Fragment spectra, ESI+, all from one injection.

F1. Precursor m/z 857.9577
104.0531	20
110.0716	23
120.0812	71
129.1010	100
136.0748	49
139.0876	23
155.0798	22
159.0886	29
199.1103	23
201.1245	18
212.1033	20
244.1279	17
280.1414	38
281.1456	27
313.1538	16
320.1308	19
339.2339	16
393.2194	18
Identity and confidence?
By mass alone: 120.0812 C8H10N+. RT = 6.2 min

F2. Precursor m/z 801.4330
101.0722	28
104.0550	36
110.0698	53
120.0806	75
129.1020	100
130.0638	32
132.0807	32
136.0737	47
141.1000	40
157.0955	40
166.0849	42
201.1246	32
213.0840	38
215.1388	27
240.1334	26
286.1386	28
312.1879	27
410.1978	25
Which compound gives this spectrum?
By mass alone: 132.0807 C9H10N+, 120.0806 C8H10N+. RT = 6.2 min

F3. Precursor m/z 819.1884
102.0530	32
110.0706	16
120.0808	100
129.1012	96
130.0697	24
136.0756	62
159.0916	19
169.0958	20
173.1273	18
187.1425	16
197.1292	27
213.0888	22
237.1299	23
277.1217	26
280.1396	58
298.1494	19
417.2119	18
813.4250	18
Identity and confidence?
By mass alone: 120.0808 C8H10N+. RT = 6.3 min

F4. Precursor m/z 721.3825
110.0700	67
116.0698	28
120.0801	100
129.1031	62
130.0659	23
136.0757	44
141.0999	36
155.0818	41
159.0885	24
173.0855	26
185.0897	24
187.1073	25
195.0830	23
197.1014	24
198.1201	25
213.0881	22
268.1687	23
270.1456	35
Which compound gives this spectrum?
By mass alone: 130.0659 C9H8N+, 129.1031 C6H13N2O+, 120.0801 C8H10N+, 116.0698 C5H10NO2+. RT = 6.3 min

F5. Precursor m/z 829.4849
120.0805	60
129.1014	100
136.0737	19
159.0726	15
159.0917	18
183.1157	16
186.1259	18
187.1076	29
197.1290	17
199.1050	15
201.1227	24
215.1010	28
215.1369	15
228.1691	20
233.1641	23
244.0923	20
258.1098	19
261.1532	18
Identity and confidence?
By mass alone: 120.0805 C8H10N+. RT = 6.4 min

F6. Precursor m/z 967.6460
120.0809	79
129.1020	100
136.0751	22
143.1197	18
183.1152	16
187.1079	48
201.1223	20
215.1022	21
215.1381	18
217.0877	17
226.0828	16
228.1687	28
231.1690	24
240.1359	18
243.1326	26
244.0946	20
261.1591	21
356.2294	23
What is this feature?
By mass alone: 120.0809 C8H10N+. RT = 6.4 min

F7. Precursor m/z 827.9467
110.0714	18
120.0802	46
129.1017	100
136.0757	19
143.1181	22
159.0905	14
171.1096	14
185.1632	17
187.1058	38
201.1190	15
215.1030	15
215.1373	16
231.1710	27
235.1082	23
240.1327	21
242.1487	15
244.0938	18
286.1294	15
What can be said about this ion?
By mass alone: 120.0802 C8H10N+. RT = 6.4 min

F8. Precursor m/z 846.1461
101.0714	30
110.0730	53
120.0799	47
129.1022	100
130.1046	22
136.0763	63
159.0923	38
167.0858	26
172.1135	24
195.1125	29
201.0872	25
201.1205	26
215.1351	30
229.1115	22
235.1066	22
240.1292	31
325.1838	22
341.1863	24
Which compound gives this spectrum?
By mass alone: 136.0763 C8H10NO+, 101.0714 C4H9N2O+. RT = 6.4 min

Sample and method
Organism or sample type: Homo sapiens
Acquired on: maXis
Material: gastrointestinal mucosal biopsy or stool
Method: aqueous extract, maXis
Title: Human dataset
